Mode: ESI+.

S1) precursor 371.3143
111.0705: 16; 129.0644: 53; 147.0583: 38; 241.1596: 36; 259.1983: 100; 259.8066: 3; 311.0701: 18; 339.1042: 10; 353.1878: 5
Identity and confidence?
Ion formula probably C22H43O4+. A better scan would help confirm this. Much of the strong signal is not assigned to this ion. Retention time: 11.7 min.

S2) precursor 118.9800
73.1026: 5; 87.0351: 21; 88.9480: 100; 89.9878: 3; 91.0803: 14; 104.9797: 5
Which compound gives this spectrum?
Likely inorganic or metal-containing ion. A better scan would help confirm this. Retention time: 11.7 min.

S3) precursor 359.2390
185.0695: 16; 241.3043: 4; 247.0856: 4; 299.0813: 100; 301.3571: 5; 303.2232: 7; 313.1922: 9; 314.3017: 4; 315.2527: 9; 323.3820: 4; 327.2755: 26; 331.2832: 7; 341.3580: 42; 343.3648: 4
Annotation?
Likely siloxane background ion. A better scan would help confirm this. Retention time: 11.7 min.

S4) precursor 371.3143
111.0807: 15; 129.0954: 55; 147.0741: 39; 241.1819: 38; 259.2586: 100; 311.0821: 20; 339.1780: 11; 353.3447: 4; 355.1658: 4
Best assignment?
Ion formula probably C22H43O4+. A better scan would help confirm this. Much of the strong signal is not assigned to this ion. Retention time: 11.8 min.

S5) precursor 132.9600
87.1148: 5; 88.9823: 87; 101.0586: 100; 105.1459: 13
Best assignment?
Likely inorganic or metal-containing ion. A better scan would help confirm this. Retention time: 11.8 min.

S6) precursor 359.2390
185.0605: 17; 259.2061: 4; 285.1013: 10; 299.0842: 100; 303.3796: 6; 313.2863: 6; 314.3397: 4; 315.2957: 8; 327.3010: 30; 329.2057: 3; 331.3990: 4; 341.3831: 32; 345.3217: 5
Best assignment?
Likely siloxane background ion. A better scan would help confirm this. Retention time: 11.8 min.

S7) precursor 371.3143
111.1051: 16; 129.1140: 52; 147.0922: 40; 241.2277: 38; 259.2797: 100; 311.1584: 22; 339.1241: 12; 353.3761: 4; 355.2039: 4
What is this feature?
Ion formula probably C22H43O4+. A better scan would help confirm this. Much of the strong signal is not assigned to this ion. Retention time: 11.8 min.

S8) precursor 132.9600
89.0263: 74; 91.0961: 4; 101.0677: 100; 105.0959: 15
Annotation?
Likely inorganic or metal-containing ion. A better scan would help confirm this. Retention time: 11.8 min.

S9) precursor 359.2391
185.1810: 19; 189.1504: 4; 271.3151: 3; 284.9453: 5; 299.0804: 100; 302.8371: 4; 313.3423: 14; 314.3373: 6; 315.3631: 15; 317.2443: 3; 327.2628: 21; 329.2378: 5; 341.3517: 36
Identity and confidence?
Likely siloxane background ion. A better scan would help confirm this. Retention time: 11.8 min.

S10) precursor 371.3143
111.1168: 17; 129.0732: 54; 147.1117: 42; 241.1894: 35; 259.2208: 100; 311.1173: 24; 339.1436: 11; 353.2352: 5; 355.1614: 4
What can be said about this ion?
Ion formula probably C22H43O4+. A better scan would help confirm this. Much of the strong signal is not assigned to this ion. Retention time: 11.8 min.

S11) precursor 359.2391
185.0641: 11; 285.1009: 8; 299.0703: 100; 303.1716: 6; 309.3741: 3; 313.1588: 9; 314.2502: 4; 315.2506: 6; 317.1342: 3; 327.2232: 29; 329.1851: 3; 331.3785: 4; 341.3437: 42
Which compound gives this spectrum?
Likely siloxane background ion. A better scan would help confirm this. Retention time: 11.8 min.

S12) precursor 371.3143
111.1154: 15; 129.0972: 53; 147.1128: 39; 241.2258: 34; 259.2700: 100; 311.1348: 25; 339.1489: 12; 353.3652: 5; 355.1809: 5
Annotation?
Ion formula probably C22H43O4+. A better scan would help confirm this. Much of the strong signal is not assigned to this ion. Retention time: 11.8 min.

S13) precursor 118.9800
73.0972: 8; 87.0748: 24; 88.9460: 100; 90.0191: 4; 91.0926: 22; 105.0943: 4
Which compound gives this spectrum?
Likely inorganic or metal-containing ion. A better scan would help confirm this. Retention time: 11.8 min.

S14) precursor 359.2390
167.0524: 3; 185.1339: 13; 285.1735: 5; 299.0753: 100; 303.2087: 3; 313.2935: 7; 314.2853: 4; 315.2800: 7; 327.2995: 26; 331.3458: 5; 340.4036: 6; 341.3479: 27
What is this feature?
Likely siloxane background ion. A better scan would help confirm this. Retention time: 11.8 min.

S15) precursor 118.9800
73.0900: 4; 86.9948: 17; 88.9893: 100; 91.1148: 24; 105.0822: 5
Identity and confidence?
Likely inorganic or metal-containing ion. A better scan would help confirm this. Retention time: 11.8 min.

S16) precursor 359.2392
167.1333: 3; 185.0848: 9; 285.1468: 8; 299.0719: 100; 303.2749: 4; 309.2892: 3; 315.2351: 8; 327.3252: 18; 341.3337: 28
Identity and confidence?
Likely siloxane background ion. A better scan would help confirm this. Retention time: 11.8 min.

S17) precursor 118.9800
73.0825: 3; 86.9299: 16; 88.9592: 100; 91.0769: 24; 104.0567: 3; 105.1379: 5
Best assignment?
Likely inorganic or metal-containing ion. A better scan would help confirm this. Retention time: 11.8 min.

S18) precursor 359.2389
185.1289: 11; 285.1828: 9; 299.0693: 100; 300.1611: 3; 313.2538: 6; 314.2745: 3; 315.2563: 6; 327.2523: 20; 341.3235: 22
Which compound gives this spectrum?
Likely siloxane background ion. A better scan would help confirm this. Retention time: 11.8 min.

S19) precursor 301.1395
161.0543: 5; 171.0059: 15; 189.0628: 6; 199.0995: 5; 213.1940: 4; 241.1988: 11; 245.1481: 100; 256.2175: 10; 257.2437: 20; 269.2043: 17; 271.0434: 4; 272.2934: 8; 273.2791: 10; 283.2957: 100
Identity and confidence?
Ion formula probably C16H22NaO4+. This ion alone may not settle the call. Much of the strong signal is not assigned to this ion. Retention time: 11.9 min.

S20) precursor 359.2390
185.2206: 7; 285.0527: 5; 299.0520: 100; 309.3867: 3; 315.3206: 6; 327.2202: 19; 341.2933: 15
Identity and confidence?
Likely siloxane background ion. A better scan would help confirm this. Retention time: 11.9 min.

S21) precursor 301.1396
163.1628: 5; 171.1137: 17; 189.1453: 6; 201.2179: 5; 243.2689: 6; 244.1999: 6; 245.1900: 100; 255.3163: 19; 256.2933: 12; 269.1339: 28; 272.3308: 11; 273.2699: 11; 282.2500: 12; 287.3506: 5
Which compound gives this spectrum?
Ion formula probably C16H22NaO4+. This ion alone may not settle the call. Much of the strong signal is not assigned to this ion. Retention time: 11.9 min.

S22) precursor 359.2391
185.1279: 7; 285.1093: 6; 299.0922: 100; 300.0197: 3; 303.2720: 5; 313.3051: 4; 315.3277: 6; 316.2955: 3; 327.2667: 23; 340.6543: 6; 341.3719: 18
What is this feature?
Likely siloxane background ion. A better scan would help confirm this. Retention time: 11.9 min.

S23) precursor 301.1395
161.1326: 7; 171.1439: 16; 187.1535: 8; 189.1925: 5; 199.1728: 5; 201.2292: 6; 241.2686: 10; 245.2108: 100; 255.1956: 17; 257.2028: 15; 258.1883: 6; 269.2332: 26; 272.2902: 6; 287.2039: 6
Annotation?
Ion formula probably C16H22NaO4+. This ion alone may not settle the call. Much of the strong signal is not assigned to this ion. Retention time: 11.9 min.

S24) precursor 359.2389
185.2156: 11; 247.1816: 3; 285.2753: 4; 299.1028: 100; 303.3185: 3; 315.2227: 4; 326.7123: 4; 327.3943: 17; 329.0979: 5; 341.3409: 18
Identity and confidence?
Likely siloxane background ion. A better scan would help confirm this. Retention time: 11.9 min.

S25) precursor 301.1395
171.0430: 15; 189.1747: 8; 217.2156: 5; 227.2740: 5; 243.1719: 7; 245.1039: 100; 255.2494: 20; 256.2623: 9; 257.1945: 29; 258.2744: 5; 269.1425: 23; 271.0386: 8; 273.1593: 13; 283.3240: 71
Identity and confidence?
Ion formula probably C16H22NaO4+. This ion alone may not settle the call. Much of the strong signal is not assigned to this ion. Retention time: 11.9 min.

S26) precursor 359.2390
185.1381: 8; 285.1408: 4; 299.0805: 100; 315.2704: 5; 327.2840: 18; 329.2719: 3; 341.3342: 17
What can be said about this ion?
Likely siloxane background ion. A better scan would help confirm this. Retention time: 11.9 min.

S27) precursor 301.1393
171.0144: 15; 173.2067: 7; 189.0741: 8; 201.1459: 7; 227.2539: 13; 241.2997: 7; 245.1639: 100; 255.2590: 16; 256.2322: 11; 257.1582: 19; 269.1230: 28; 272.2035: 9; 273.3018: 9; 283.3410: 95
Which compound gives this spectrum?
The ion is C16H22NaO4+. This ion alone may not settle the call. Much of the strong signal is not assigned to this ion. Retention time: 11.9 min.

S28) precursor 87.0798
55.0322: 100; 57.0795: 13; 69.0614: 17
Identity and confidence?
Ion formula probably C5H11O+. A better scan would help confirm this. Much of the strong signal is not assigned to this ion. Retention time: 11.9 min.

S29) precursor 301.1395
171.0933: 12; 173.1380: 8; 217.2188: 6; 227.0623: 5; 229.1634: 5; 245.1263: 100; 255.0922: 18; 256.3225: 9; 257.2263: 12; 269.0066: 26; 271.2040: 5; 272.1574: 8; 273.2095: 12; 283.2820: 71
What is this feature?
The ion is C16H22NaO4+. This ion alone may not settle the call. Much of the strong signal is not assigned to this ion. Retention time: 12.0 min.

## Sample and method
Sample origin: Homo sapiens
Acquired on: LTQ Orbitrap Velos (Thermo Scientific)
Sample: material: maternal plasma
Dataset: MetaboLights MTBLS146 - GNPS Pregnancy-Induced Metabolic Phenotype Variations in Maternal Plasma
